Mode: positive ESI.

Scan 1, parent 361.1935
249.0674 236 C13H14O3P+ / 305.1303 839 C17H22O3P+ / 361.1925 1000 C21H30O3P+ precursor
Interpretation: Ion formula probably C21H30O3P+. Confidence 0.63. Retention 2205 s.
Ranked candidates for C21H29O3P [M+H]+: CC(C)(C)c1ccc(OP(C)(=O)Oc2ccc(C(C)(C)C)cc2)cc1 (0.19); CC(C)(C)c1ccccc1OP(C)(=O)Oc1ccccc1C(C)(C)C (in silico) (0.03); none of these (0.78)

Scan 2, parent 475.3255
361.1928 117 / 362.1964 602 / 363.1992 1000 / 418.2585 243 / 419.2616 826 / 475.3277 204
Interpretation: Mass differences fit C4H8 to 419.2616. Tentative formulas, best first: C25H47O8+ 0.27. Retention 2210 s.

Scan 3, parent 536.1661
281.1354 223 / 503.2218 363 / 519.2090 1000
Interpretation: Likely siloxane background ion. This scan alone may not settle the call. Confidence 0.93. Retention 2226 s.

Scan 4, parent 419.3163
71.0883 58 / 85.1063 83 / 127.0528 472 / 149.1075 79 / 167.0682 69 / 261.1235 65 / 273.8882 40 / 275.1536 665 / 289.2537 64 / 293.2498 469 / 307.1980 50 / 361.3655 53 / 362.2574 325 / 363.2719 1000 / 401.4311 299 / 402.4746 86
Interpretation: Ion formula probably C26H43O4+. This scan alone may not settle the call. Much of the strong signal is not assigned to this ion. Retention 2229 s.

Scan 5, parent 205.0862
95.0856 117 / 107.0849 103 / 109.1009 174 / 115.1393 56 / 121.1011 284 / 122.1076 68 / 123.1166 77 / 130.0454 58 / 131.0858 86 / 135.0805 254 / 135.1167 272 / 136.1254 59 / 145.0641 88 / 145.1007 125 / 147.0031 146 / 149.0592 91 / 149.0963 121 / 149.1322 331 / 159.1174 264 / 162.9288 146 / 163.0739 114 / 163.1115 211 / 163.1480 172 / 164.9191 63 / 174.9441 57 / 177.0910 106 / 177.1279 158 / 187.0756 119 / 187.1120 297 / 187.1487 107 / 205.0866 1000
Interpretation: Ion formula C12H13O3+; adduct and structure open. Retention 2230 s.

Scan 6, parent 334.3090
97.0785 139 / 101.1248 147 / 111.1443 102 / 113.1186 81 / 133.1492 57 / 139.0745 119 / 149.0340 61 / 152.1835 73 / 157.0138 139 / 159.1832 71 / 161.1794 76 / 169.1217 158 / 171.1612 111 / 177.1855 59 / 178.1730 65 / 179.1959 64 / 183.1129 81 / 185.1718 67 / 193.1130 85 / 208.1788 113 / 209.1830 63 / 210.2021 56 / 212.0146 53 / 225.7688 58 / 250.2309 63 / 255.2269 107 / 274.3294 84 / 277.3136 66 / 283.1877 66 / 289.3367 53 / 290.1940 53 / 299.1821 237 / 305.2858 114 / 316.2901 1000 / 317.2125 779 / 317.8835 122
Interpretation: Ion formula probably C22H40NO+. This scan alone may not settle the call. Much of the strong signal is not assigned to this ion. Retention 2247 s.

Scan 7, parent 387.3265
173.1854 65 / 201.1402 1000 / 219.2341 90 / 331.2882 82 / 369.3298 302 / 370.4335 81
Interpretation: Ion formula probably C24H44NaO2+. This ion alone may not settle the call. Much of the strong signal is not assigned to this ion. Retention 2249 s.

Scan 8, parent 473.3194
305.1305 96 C17H22O3P+ / 361.1927 1000 C21H30O3P+ / 417.2554 487 C25H38O3P+ / 473.3181 136 C29H46O3P+ precursor
Interpretation: Ion C29H46O3P+, likely [M+H]+ of C29H45O3P; structure open. Confidence 0.70. Retention 2250 s.
Ranked candidates for C29H45O3P [M+H]+: CC(C)(C)c1ccc(OP(C)(=O)Oc2ccc(C(C)(C)C)cc2C(C)(C)C)c(C(C)(C)C)c1 (0.30); bis(2,4-ditert-butylphenyl) methyl phosphite, COP(Oc1ccc(C(C)(C)C)cc1C(C)(C)C)Oc1ccc(C(C)(C)C)cc1C(C)(C)C (0.11); Cc1cc(C(C)(C)C)c(OP(O)Oc2ccc(C(C)(C)C)cc2C(C)(C)C)c(C(C)(C)C)c1 (0.04); Cc1cc(C(C)(C)C)cc(C(C)(C)C)c1OP(O)Oc1ccc(C(C)(C)C)cc1C(C)(C)C (0.03); none of these (0.52)

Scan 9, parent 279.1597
95.0859 43 C7H11+ / 109.1011 57 C8H13+ / 149.0232 1000 C8H5O3+
Interpretation: Ion C16H23O4+, likely [M+H]+ of C16H22O4; structure open. Confidence 0.95. Retention 2261 s.
Ranked candidates for C16H22O4 [M+H]+: Dibutyl phthalate, CCCCOC(=O)c1ccccc1C(=O)OCCCC (0.30); Diisobutyl phthalate, CC(C)COC(=O)c1ccccc1C(=O)OCC(C)C (0.07); MEHP, CCCCC(CC)COC(=O)c1ccccc1C(=O)O (0.05); none of these (0.58)

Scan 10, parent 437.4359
95.0856 475 C7H11+ / 97.1013 670 C7H13+ / 98.0965 47 / 98.9841 59 / 109.1012 1000 C8H13+ / 111.1169 688 C8H15+ / 121.1012 73 C9H13+ / 123.1168 744 C9H15+ / 125.1324 260 C9H17+ / 127.1117 158 C8H15O+ / 135.1167 72 C10H15+ / 137.1324 492 C10H17+ / 138.1275 76 / 139.1482 63 C10H19+ / 149.1324 170 C11H17+ / 151.1480 579 C11H19+ / 153.1385 59 / 155.1178 107 / 163.1479 66 C12H19+ / 165.1636 182 C12H21+ / 177.1635 71 C13H21+ / 179.1793 102 C13H23+ / 191.1792 164 C14H23+ / 193.1948 87 C14H25+ / 207.2106 41 C15H27+ / 233.2264 48 C17H29+ / 376.2888 60 / 377.2923 121 / 394.2995 42 / 395.3027 90
Interpretation: Ion C29H57O2+, likely [M+H]+ of C29H56O2; structure open. Confidence 0.86. Retention 2265 s.

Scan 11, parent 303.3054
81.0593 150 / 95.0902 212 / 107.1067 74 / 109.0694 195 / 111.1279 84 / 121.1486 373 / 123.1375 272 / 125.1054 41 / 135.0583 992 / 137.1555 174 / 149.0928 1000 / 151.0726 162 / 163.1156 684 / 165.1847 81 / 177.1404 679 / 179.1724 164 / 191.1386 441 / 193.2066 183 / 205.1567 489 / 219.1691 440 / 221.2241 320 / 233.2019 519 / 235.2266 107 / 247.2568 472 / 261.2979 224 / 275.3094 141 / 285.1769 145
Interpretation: Ion formula C22H39+; adduct and structure open. This scan alone may not settle the call. Much of the strong signal is not assigned to this ion. Retention 2271 s.

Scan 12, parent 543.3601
225.0674 62 C11H14O3P+ / 319.1096 57 C17H20O4P+ / 375.1722 402 C21H28O4P+ / 431.2348 1000 C25H36O4P+ / 487.2973 159 C29H44O4P+
Interpretation: Ion C33H52O4P+, likely [M+H]+ of C33H51O4P; structure open. Confidence 0.90. Retention 2272 s.

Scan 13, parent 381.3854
309.3262 1000 C20H41N2+ / 332.3308 53 C23H42N+ / 349.3578 806 C23H45N2+ / 352.3573 73 C23H46NO+ / 381.3847 124 C24H49N2O+ precursor
Interpretation: Ion formula probably C24H49N2O+. This scan alone may not settle the call. Confidence 0.70. Retention 2275 s.

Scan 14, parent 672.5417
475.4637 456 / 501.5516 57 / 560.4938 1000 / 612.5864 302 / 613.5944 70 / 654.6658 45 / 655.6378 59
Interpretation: Likely inorganic or metal-containing ion. This scan alone may not settle the call. Confidence 0.78. Retention 2279 s.

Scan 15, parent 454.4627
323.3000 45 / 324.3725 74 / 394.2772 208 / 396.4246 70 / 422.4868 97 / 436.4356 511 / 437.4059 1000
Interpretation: Ion formula probably C29H60NO2+. This scan alone may not settle the call. Much of the strong signal is not assigned to this ion. Retention 2281 s.

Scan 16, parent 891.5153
91.0544 45 C7H7+ / 93.0701 59 C7H9+ / 95.0854 51 C7H11+ / 105.0703 45 C8H9+ / 107.0855 44 C8H11+ / 119.0856 74 C9H11+ / 120.9661 750 / 131.0856 49 C10H11+ / 133.1012 59 C10H13+ / 145.1012 46 C11H13+ / 176.9920 63 C3H7NaO5P+ / 195.0027 181 C3H9NaO6P+ / 283.0189 183 C6H13NaO9P+ / 385.2737 853 / 387.2891 1000 / 407.2555 995 / 409.2711 566 / 425.2644 65 / 487.2208 78 / 505.2323 979 / 507.2474 564
Interpretation: Ion C50H77NaO10P+, likely [M+Na]+ of C50H77O10P; structure open. Confidence 0.80. Retention 2282 s.

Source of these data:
Species: Homo sapiens
Acquired on: LTQ Orbitrap Velos
Treatment: icMERS-CoV infection
Time: 48 h
Method: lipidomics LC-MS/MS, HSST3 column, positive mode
Material: primary lung fibroblasts
Title: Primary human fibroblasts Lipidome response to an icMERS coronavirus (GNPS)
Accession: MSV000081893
